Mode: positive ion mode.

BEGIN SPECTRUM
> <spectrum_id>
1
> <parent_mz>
344.1340
326.1235   41 C15H20NO7+ loss of H2O
308.1130   57 C15H18NO6+ loss of 2 H2O
280.1177   100 C14H18NO5+ loss of CH2O2 + H2O
262.1069   14 C14H16NO4+ loss of CH6O4
194.0807   18 C10H12NO3+
182.0804   17 C9H12NO3+
165.0542   56 C9H9O3+
161.0679   17
148.0750   84 C9H10NO+
147.0434   27 C9H7O2+
136.0751   49 C8H10NO+
123.0436   47 C7H7O2+
119.0485   17 C8H7O+
107.0491   14 C7H7O+
END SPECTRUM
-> Likely N-Fructosyl tyrosine, O=C(O)C(Cc1ccc(O)cc1)NCC1(O)OC(CO)C(O)C1O or a close isomer (C15H21NO8, [M+H]+). Confidence 0.81. RT = 0.4 min.
Possible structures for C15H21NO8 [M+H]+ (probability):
  0.16 N-(1-deoxy-fructopyranos-1-yl)-tyrosine betaine, O=C(O)C(Cc1ccc(O)cc1)NCC1(O)OCC(O)C(O)C1O
  0.16 N-Fructosyl tyrosine, O=C(O)C(Cc1ccc(O)cc1)NCC1(O)OC(CO)C(O)C1O
  0.04 O=C(O)C(Cc1ccc(O)cc1)NCC(=O)C(O)C(O)C(O)CO
  0.64 not listed

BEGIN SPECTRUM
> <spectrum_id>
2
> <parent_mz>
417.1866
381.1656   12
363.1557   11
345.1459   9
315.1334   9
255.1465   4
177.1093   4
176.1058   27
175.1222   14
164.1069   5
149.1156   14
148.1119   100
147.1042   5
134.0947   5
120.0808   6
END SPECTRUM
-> Mass differences fit 2 H2O to 381.1656, 3 H2O to 363.1557. Tentative formulas, best first: C18H29N2O9+ (94% of fragment height). Top candidate: [M+H]+ of C18H28N2O9. Under C18H29N2O9+: fragment formulas: 381.1656 C18H25N2O7+, 363.1557 C18H23N2O6+, 345.1459 C18H21N2O5+, 315.1334 C17H19N2O4+, 176.1058 C11H14NO+, 175.1222 C11H15N2+, 164.1069 C10H14NO+, 148.1119 C10H14N+, 134.0947 C9H12N+, 120.0808 C8H10N+. RT = 0.8 min

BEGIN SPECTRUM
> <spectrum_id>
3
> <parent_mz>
227.1020
181.0972   15 C9H13N2O2+ loss of CH2O2
138.0770   7
133.0811   10
120.0812   10 C8H10N+
116.0697   100 C5H10NO2+
108.0447   7 C6H6NO+
84.0446   81 C4H6NO+
70.0648   36 C4H8N+
END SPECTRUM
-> [M+H]+ of C10H14N2O4; a weak lead is PyroGlu-Pro, O=C1CCC(C(=O)N2CCCC2C(=O)O)N1 or something close to it. Class: Carboxylic acids and derivatives. Confidence 0.57. RT = 0.6 min.
Possible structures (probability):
  0.57 PyroGlu-Pro, O=C1CCC(C(=O)N2CCCC2C(=O)O)N1 as [M+H]+
  0.06 Glu-Pro, NC(CCC(=O)O)C(=O)N1CCCC1C(=O)O as [M+H-H2O]+
  0.37 not listed

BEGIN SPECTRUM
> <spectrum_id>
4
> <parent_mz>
431.2026
395.1831   52 C19H27N2O7+ loss of 2 H2O
377.1689   27 C19H25N2O6+ loss of 3 H2O
359.1593   23 C19H23N2O5+ loss of H8O4
329.1492   21 C18H21N2O4+
233.1293   13 C13H17N2O2+
208.1322   10 C12H18NO2+
207.1173   22
206.1166   100 C12H16NO2+
192.1007   11 C11H14NO2+
148.1106   18 C10H14N+
147.0965   11
146.0953   35 C10H12N+
127.0387   26 C6H7O3+
111.0430   12 C6H7O2+
END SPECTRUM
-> Tentative composition C19H31N2O9+. This ion alone may not settle the call. Confidence 0.54. RT = 0.8 min

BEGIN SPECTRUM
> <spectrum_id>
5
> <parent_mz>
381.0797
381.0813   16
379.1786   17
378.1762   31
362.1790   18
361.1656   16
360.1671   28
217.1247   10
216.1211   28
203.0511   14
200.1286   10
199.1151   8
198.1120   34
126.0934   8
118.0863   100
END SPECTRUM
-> The ion is C15H18NaO10+. This scan alone may not settle the call. Some main peaks are unassigned, so the spectrum may be mixed. RT = 0.2 min

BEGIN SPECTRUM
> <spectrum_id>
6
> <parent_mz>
354.1546
354.1544   100 C17H24NO7+ precursor
352.1404   2
294.1341   4 C15H20NO5+ loss of C2H4O2
265.1266   5
264.1219   26 C14H18NO4+ loss of C3H6O3
227.1022   2
206.1172   3 C12H16NO2+
205.1084   5
193.1032   6
192.1016   55 C11H14NO2+
175.0944   3
174.0905   17 C11H12NO+
END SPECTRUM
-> Likely formula C17H23NO7 ([M+H]+, ion C17H24NO7+). Confidence 0.71. RT = 0.6 min

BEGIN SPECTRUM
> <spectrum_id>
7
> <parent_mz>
359.1813
323.1615   37 C16H23N2O5+ loss of 2 H2O
305.1506   22 C16H21N2O4+ loss of 3 H2O
275.1402   7 C15H19N2O3+ loss of CH8O4
259.1439   7 C15H19N2O2+
257.1272   8 C15H17N2O2+
216.1233   19 C10H18NO4+
198.1131   6 C10H16NO3+
180.1014   8 C10H14NO2+
178.0836   6
162.0916   12 C10H12NO+
161.1066   8 C10H13N2+
150.0903   7 C9H12NO+
135.0978   10
134.0963   100 C9H12N+
END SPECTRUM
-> Likely formula C16H26N2O7 ([M+H]+, ion C16H27N2O7+). Confidence 0.82. RT = 0.6 min.
Possible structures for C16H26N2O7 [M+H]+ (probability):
  0.15 O=Cc1ccc(CO)n1CCCCNCC(=O)C(O)C(O)C(O)CO (in silico)
  0.85 not listed

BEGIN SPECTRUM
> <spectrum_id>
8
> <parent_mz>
283.1395
265.1267   11 C12H17N4O3+ loss of H2O
206.0816   16 C11H12NO3+ loss of CH7N3O
205.0980   10 C11H13N2O2+ loss of CH6N2O2
178.0862   17 C10H12NO2+
162.0911   37 C10H12NO+
152.0565   48
136.0616   100
135.0995   9
135.0314   9
134.0952   70 C9H12N+
132.0788   19
121.0636   11 C8H9O+
118.0849   9 C5H12NO2+
108.0430   9 C6H6NO+
END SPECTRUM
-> Likely formula C12H18N4O4 ([M+H]+, ion C12H19N4O4+). This scan alone may not settle the call. Confidence 0.87. RT = 0.4 min

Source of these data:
Source given for the study: food metagenome
Instrument: maXis
Method: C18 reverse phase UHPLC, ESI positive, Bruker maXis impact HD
Material: Grain_mixture_only_brewing
Extract: ethanol-water (19:1)
Food category: food_source_plant
Setting: solid material, frozen
Data set: GFOP - Food - Beverage - Data set 1
